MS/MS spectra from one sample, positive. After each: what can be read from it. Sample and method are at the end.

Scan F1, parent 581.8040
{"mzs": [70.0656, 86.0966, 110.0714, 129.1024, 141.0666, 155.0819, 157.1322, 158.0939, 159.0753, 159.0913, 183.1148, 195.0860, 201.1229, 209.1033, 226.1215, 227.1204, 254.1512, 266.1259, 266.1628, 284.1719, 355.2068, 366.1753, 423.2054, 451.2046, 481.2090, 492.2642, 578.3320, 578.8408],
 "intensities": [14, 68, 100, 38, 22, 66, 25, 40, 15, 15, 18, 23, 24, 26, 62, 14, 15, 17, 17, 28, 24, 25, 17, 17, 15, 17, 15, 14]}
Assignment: Low-mass fragments fit 110.0714 C5H8N3+, 86.0966 C5H12N+, 70.0656 C4H8N+. RT = 3.7 min

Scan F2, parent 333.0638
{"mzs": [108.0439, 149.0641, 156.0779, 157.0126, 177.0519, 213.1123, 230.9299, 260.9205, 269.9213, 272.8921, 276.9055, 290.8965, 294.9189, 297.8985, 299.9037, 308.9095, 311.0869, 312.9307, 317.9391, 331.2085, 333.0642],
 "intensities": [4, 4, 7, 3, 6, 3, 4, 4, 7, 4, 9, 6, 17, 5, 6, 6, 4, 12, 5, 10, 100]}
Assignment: Composition C12H14N4NaO4S+; not identified further. This ion alone may not settle the call. RT = 3.8 min

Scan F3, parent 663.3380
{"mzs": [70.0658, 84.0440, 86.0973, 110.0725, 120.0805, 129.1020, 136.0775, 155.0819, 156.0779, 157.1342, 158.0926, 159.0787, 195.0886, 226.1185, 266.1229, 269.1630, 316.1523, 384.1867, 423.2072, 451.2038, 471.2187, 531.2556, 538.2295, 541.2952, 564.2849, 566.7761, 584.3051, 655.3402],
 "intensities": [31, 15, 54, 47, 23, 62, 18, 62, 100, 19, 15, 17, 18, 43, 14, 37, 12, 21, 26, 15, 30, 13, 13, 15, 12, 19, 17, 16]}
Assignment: Low-mass fragments fit 158.0926 C6H12N3O2+, 86.0973 C5H12N+, 84.0440 C4H6NO+, 70.0658 C4H8N+. RT = 3.9 min

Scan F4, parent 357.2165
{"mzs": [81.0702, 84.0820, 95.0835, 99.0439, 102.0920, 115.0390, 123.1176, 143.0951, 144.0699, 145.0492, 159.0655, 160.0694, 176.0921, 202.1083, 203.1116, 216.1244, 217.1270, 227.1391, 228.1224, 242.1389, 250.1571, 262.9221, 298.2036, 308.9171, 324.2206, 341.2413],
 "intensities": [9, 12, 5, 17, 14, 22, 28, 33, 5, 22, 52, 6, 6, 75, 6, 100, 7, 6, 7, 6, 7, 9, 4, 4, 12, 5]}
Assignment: Probably not a sample metabolite as such: magnesium adduct ion, MgC17H34N2O2Cl+. Confidence 0.51. RT = 3.5 min

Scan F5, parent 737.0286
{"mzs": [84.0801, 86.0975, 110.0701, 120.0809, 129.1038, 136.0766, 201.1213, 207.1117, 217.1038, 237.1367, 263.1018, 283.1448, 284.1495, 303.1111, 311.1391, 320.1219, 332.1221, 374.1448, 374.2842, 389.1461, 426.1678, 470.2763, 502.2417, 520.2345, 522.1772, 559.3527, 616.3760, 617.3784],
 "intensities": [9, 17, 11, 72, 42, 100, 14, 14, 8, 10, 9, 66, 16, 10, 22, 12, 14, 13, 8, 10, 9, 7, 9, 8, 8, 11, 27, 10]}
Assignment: Low-mass fragments fit 129.1038 C6H13N2O+, 120.0809 C8H10N+, 86.0975 C5H12N+, 84.0801 C5H10N+. RT = 3.8 min

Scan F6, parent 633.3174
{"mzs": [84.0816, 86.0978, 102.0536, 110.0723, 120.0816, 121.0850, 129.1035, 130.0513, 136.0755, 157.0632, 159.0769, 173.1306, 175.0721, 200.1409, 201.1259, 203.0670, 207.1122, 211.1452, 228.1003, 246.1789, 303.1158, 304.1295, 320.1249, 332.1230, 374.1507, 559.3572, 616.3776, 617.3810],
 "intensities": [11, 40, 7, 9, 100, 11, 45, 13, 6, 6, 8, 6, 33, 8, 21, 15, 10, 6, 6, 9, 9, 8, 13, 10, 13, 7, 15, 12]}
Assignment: Low-mass fragments fit 159.0769 C6H11N2O3+, 130.0513 C5H8NO3+, 129.1035 C6H13N2O+, 120.0816 C8H10N+, 86.0978 C5H12N+, 84.0816 C5H10N+. RT = 3.5 min

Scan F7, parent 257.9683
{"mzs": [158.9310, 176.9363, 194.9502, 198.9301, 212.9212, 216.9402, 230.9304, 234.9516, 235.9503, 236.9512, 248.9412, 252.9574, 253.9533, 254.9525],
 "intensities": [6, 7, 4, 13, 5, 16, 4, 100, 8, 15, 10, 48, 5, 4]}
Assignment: Likely inorganic or metal-containing ion. Confidence 0.80. RT = 3.9 min

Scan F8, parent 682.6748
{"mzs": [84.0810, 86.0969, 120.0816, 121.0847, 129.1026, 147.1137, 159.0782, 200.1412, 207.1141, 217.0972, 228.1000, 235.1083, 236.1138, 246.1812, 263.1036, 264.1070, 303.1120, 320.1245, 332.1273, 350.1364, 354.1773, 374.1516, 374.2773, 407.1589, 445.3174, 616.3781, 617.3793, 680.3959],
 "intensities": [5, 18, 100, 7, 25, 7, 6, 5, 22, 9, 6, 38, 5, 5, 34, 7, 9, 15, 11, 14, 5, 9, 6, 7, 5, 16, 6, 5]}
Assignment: Low-mass fragments fit 120.0816 C8H10N+, 86.0969 C5H12N+. RT = 3.7 min

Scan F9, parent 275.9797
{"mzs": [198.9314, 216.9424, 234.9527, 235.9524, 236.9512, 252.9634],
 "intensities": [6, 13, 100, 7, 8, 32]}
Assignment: Likely inorganic or metal-containing ion. Confidence 0.80. RT = 3.6 min

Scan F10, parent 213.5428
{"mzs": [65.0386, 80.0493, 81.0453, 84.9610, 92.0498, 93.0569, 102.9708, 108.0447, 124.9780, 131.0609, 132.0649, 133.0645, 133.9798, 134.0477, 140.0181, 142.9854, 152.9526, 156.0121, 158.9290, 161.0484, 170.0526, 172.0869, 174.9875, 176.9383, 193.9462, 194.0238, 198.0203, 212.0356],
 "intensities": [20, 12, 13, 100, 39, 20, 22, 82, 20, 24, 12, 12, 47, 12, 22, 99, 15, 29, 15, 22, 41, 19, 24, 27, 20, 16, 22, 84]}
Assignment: No annotation. RT = 3.8 min

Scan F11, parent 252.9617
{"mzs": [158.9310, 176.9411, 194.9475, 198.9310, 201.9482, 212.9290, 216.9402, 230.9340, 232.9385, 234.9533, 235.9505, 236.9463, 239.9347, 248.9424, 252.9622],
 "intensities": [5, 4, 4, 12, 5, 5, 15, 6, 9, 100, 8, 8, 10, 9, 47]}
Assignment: Likely inorganic or metal-containing ion. Confidence 0.80. RT = 3.8 min

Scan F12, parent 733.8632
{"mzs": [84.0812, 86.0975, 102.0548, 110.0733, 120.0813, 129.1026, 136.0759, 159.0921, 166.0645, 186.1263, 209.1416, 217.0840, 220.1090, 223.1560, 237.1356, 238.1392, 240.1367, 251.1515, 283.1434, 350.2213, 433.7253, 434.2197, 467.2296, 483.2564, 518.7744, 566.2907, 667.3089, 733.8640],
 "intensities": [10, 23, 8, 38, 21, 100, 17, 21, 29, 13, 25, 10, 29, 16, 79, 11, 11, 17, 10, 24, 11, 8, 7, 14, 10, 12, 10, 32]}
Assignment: Low-mass fragments fit 159.0921 C10H11N2+, 120.0813 C8H10N+, 102.0548 C4H8NO2+, 86.0975 C5H12N+, 84.0812 C5H10N+. RT = 3.8 min

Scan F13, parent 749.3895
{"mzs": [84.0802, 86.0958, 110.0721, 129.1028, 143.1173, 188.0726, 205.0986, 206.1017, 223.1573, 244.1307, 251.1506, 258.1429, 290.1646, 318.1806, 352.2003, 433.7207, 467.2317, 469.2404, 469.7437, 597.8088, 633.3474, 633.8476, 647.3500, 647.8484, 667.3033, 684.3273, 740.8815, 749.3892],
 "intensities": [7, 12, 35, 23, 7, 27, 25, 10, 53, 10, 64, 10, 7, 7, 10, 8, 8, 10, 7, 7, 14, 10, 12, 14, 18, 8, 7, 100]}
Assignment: Low-mass fragments fit 86.0958 C5H12N+, 84.0802 C5H10N+. RT = 3.5 min

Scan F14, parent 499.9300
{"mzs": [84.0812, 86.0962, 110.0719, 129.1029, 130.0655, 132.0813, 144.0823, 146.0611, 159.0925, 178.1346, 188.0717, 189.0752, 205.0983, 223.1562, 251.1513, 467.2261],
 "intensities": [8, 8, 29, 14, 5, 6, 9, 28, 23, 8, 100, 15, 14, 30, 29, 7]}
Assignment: Low-mass fragments fit 159.0925 C10H11N2+, 144.0823 C10H10N+, 132.0813 C9H10N+, 86.0962 C5H12N+, 84.0812 C5H10N+. RT = 3.5 min

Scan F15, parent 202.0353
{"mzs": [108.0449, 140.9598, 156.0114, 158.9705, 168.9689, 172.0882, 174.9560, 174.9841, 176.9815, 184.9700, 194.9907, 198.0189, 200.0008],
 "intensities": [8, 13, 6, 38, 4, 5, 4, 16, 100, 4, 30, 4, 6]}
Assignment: Likely inorganic or metal-containing ion. Confidence 0.80. RT = 3.9 min

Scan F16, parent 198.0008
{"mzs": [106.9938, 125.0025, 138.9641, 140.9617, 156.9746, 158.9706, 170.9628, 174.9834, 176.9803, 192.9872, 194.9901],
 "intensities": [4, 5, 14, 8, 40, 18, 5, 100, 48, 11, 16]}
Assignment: Likely inorganic or metal-containing ion. Confidence 0.80. RT = 4.0 min

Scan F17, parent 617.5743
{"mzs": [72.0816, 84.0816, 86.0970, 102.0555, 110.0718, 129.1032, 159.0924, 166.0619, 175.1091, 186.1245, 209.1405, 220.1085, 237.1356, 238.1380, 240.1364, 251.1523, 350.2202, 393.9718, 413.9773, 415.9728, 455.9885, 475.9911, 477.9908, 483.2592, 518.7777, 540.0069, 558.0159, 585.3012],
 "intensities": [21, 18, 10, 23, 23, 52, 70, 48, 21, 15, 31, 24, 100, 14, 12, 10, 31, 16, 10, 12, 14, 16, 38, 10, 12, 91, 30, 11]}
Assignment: Low-mass fragments fit 159.0924 C10H11N2+, 129.1032 C6H13N2O+, 102.0555 C4H8NO2+, 86.0970 C5H12N+, 84.0816 C5H10N+, 72.0816 C4H10N+. RT = 3.6 min

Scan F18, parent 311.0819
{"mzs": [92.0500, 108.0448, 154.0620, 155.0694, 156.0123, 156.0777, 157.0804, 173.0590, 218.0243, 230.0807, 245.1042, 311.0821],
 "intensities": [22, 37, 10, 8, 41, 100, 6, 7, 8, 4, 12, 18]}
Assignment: Likely Sulfadimethoxine, COc1cc(NS(=O)(=O)c2ccc(N)cc2)nc(OC)n1 (C12H14N4O4S, [M+H]+). Likely class: Benzene and substituted derivatives. Confidence 0.79. RT = 3.8 min.
Annotated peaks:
- 92.0500 C6H6N+ from *c1ccc(N)cc1
- 108.0448 C6H6NO+
- 154.0620 C6H8N3O2+ from *Nc1cc(OC)nc(OC)n1
- 156.0123 C6H6NO2S+ from *S(=O)(=O)c1ccc(N)cc1
- 156.0777 C6H10N3O2+ from *Nc1cc(OC)nc(OC)n1
- 218.0243 C6H8N3O4S+ from *S(=O)(=O)Nc1cc(OC)nc(OC)n1
- 245.1042 C12H13N4O2+ loss of H2O2S
- 311.0821 C12H15N4O4S+ precursor
Possible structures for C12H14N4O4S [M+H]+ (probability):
- Sulfadimethoxine, COc1cc(NS(=O)(=O)c2ccc(N)cc2)nc(OC)n1: 0.79
- sulphamoprine, COc1cc(OC)nc(NS(=O)(=O)c2ccc(N)cc2)n1: 0.09
- Sulfadoxine, COc1ncnc(NS(=O)(=O)c2ccc(N)cc2)c1OC: 0.05
- not listed: 0.07

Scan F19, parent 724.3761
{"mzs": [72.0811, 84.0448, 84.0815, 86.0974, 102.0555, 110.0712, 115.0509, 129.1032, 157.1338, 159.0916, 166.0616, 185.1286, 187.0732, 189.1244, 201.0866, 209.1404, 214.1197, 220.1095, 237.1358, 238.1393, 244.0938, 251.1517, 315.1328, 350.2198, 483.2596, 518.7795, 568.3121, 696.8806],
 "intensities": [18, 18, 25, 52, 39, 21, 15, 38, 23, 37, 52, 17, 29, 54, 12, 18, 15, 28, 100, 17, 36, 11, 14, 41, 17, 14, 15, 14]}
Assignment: Low-mass fragments fit 159.0916 C10H11N2+, 129.1032 C6H13N2O+, 110.0712 C5H8N3+, 102.0555 C4H8NO2+, 86.0974 C5H12N+, 84.0815 C5H10N+, 84.0448 C4H6NO+, 72.0811 C4H10N+. RT = 3.7 min

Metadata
Organism or sample type: Mus musculus
MS platform: impact
Preparation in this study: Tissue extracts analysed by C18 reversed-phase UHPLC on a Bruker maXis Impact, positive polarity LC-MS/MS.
Method: C18 RP-UHPLC positive maXis Impact
Treatment: GBS colonization
Material: cervix
Keywords: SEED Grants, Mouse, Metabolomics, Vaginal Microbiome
